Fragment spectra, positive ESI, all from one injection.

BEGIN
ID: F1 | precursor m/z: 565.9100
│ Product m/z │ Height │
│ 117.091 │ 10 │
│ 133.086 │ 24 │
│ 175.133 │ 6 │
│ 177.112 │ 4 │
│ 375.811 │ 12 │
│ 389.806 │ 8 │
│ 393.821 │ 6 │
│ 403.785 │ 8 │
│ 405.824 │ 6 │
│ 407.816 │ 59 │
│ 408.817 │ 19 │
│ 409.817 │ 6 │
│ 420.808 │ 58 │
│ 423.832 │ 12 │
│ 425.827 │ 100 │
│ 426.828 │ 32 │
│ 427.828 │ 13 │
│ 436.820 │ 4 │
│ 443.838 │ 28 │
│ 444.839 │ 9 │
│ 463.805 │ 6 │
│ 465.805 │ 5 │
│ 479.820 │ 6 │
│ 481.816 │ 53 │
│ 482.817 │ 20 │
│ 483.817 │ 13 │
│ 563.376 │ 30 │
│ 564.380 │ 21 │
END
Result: Likely inorganic or metal-containing ion. It comes off at 90.5 min.

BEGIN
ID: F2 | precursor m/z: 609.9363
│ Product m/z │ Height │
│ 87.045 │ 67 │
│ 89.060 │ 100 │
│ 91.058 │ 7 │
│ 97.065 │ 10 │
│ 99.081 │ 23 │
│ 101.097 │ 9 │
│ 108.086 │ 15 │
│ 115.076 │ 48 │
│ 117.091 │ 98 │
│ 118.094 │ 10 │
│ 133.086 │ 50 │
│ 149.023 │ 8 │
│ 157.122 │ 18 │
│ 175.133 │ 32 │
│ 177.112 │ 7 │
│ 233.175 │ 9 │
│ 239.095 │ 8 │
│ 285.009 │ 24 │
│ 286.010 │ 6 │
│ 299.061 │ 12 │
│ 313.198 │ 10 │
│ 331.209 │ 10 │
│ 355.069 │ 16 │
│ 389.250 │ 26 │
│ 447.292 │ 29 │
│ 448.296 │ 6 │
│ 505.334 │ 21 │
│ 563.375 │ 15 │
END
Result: Low-mass fragments fit 117.091 C6H13O2+, 115.076 C6H11O2+, 101.097 C6H13O+, 99.081 C6H11O+, 97.065 C6H9O+, 89.060 C4H9O2+, 87.045 C4H7O2+. Often a marker: 89.060 (polyethylene glycol unit); isomers are possible. It comes off at 90.4 min.

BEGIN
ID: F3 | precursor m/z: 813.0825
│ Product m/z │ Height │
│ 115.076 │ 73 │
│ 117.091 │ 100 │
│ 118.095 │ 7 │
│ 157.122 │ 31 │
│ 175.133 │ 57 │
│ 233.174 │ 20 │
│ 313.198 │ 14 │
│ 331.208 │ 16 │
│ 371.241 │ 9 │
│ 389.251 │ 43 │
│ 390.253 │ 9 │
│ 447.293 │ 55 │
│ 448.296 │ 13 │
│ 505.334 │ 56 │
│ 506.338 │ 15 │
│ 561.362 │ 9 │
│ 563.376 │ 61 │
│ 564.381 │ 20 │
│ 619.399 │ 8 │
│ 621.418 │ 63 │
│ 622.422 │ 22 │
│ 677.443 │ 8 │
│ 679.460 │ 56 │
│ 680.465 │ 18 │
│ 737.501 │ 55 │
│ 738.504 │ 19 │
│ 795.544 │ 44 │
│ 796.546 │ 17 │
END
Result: Low-mass fragments fit 117.091 C6H13O2+, 115.076 C6H11O2+. It comes off at 90.6 min.

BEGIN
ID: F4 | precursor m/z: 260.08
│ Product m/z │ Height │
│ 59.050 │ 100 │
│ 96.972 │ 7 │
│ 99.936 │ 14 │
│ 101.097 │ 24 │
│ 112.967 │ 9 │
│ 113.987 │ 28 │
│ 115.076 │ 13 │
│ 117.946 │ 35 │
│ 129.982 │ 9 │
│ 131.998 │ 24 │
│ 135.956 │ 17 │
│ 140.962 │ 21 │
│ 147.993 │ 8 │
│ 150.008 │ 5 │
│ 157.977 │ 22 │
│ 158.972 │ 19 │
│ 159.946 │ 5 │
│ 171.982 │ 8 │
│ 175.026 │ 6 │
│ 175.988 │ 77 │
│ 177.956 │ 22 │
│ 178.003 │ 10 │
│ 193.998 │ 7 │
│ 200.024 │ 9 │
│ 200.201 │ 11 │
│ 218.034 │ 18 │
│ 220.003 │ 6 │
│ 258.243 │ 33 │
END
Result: Low-mass fragments fit 115.076 C6H11O2+, 101.097 C6H13O+, 59.050 C3H7O+. It comes off at 90.5 min.

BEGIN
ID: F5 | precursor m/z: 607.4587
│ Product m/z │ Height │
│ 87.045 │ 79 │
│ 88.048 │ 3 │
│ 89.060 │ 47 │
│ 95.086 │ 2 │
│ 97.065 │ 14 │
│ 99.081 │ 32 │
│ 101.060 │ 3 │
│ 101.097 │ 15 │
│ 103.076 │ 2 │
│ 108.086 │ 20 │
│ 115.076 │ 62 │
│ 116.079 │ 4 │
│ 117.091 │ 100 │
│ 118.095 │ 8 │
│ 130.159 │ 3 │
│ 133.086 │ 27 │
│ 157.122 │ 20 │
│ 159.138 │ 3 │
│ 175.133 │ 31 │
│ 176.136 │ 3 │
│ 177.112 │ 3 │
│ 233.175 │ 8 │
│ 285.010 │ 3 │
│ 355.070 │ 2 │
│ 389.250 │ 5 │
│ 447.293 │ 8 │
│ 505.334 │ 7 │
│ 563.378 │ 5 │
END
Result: Low-mass fragments fit 117.091 C6H13O2+, 115.076 C6H11O2+, 101.097 C6H13O+, 99.081 C6H11O+, 97.065 C6H9O+, 89.060 C4H9O2+, 87.045 C4H7O2+. Often a marker: 89.060 (polyethylene glycol unit); isomers are possible. It comes off at 90.8 min.

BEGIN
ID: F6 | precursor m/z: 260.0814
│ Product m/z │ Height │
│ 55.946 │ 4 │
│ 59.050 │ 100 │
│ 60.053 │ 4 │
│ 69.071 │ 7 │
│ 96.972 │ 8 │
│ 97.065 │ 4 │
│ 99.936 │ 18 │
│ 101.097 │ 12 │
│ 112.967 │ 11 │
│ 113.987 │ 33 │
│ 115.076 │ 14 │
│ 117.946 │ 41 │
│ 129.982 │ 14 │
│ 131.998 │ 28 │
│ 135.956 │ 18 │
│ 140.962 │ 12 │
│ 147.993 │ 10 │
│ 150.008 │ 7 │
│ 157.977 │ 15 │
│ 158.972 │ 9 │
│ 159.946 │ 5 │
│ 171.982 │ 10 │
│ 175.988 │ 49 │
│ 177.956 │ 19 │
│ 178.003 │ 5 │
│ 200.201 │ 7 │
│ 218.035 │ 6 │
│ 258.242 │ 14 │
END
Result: Low-mass fragments fit 115.076 C6H11O2+, 101.097 C6H13O+, 69.071 C5H9+, 59.050 C3H7O+. It comes off at 90.8 min.

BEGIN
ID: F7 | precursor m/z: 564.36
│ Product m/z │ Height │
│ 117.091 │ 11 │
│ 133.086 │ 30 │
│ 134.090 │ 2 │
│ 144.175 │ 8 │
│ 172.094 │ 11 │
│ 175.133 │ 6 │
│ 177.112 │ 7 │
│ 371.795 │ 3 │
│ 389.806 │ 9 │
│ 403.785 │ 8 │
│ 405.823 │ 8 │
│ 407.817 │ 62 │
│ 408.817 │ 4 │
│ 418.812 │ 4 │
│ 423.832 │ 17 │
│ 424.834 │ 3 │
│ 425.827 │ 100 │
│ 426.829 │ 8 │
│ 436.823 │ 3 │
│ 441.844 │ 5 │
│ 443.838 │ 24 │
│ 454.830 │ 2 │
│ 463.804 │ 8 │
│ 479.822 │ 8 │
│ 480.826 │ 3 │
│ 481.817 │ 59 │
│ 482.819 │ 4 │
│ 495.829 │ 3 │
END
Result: Low-mass fragments fit 144.175 C9H22N+, 117.091 C6H13O2+. It comes off at 90.5 min.

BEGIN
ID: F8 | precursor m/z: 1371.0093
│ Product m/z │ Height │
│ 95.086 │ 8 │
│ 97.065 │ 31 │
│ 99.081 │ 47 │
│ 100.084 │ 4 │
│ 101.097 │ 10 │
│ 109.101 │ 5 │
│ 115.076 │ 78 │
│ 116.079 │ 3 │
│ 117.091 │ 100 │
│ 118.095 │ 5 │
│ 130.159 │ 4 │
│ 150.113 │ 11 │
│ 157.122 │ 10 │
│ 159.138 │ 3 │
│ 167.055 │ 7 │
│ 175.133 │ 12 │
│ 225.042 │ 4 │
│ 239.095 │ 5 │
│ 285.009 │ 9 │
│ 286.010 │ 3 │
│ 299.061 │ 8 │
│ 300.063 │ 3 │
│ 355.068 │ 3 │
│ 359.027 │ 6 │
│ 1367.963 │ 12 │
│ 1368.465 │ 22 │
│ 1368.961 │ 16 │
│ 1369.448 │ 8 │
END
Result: Low-mass fragments fit 150.113 C6H16NO3+, 117.091 C6H13O2+, 115.076 C6H11O2+, 101.097 C6H13O+, 99.081 C6H11O+, 97.065 C6H9O+, 95.086 C7H11+. It comes off at 90.9 min.

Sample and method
Organism or sample type: Theonella swinhoei
Mass spectrometer: Q Exactive
Preparation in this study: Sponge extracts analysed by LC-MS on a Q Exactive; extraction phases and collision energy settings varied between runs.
Data set: Theonella swinhoei (white chemotype)
Repository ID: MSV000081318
